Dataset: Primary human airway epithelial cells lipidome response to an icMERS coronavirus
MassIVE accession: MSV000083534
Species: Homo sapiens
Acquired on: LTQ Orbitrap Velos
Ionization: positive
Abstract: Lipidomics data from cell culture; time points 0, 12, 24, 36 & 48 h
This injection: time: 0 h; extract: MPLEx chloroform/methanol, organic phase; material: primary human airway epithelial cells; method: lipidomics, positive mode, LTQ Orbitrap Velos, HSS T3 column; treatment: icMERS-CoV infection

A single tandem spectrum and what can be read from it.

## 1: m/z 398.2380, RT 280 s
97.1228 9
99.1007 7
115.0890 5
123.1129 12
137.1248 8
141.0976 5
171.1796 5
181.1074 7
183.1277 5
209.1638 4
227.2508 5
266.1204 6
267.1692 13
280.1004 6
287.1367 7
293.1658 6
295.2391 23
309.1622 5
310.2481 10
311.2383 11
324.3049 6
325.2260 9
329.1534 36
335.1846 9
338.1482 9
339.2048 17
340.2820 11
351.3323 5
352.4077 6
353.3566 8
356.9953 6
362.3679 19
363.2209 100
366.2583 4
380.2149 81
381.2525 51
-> Tentative composition C17H36NO9+. This ion alone may not settle the call. Some main peaks are unassigned, so the spectrum may be mixed.
